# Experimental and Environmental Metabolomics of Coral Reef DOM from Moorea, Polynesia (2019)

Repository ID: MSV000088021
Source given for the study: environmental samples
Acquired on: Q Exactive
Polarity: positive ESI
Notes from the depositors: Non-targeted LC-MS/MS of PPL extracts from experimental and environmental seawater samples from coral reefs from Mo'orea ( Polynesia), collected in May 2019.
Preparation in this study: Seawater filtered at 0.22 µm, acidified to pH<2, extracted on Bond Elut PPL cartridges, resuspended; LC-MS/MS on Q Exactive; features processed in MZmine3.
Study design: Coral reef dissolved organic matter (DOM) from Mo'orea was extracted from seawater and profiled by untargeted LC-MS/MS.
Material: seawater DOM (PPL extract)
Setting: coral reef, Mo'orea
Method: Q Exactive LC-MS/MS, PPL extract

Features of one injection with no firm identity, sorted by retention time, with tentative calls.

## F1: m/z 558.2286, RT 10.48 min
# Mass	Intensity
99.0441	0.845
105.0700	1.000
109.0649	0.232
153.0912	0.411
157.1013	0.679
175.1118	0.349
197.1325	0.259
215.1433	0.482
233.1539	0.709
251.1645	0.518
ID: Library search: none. Candidate ion formulas, none certain: C36H32NO5+ (score 0.30, explains 97%). By mass alone: 157.1013 C12H13+, 153.0912 C9H13O2+, 109.0649 C7H9O+, 105.0700 C8H9+, 99.0441 C5H7O2+.

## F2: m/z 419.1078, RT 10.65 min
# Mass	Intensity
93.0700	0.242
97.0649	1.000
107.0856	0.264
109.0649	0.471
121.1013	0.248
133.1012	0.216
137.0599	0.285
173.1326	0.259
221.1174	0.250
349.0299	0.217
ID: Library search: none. Candidate ion formulas, none certain: C20H20FN2O5S+ (score 0.35, explains 100%). By mass alone: 173.1326 C13H17+, 137.0599 C8H9O2+, 133.1012 C10H13+, 109.0649 C7H9O+, 107.0856 C8H11+, 97.0649 C6H9O+, 93.0700 C7H9+.

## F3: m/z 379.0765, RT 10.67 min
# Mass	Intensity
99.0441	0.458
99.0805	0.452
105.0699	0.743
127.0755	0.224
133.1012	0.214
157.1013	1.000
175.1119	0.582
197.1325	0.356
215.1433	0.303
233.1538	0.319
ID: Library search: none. No confident formula. By mass alone: 157.1013 C12H13+, 133.1012 C10H13+, 127.0755 C7H11O2+, 105.0699 C8H9+, 99.0805 C6H11O+, 99.0441 C5H7O2+.

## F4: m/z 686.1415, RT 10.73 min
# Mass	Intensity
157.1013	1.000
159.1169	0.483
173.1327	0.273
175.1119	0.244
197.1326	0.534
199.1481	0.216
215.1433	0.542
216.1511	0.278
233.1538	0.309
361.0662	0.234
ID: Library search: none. No confident formula. By mass alone: 173.1327 C13H17+, 159.1169 C12H15+, 157.1013 C12H13+.

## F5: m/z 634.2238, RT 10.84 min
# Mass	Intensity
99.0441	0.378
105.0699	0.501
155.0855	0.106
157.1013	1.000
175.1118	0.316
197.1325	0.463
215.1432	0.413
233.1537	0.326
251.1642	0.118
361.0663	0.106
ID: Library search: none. Candidate ion formulas, none certain: C20H46NO17P2+ (score 0.09, explains 100%). By mass alone: 157.1013 C12H13+, 155.0855 C12H11+, 105.0699 C8H9+, 99.0441 C5H7O2+.

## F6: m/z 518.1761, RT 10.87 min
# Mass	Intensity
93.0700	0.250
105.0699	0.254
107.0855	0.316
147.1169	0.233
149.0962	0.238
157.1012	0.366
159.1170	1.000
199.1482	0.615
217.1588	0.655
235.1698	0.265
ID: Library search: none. No confident formula. By mass alone: 159.1170 C12H15+, 157.1012 C12H13+, 149.0962 C10H13O+, 147.1169 C11H15+, 107.0855 C8H11+, 105.0699 C8H9+, 93.0700 C7H9+.

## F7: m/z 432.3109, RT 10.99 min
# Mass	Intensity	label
215.1069	0.051	C14H15O2+
229.1591	0.042	C16H21O+
239.1433	0.266
257.1539	0.035
271.1695	0.128	C18H23O2+ (loss of C8H19NO2)
281.1539	0.420
295.2059	0.072
299.1645	0.365
337.2166	0.055	C23H29O2+ (loss of C3H13NO2)
355.2272	1.000	C23H31O3+ (loss of C3H11NO)
ID: Likely formula C26H38O4 ([M+NH4]+, ion C26H42NO4+). (p = 0.83)

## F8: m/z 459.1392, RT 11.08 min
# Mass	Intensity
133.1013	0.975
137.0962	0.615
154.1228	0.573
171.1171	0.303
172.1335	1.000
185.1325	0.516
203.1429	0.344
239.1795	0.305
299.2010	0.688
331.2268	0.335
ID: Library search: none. Candidate ion formulas, none certain: C22H28BrN4O2+ (score 0.34, explains 91%). By mass alone: 172.1335 C9H18NO2+, 171.1171 C13H15+, 154.1228 C9H16NO+, 137.0962 C9H13O+, 133.1013 C10H13+.
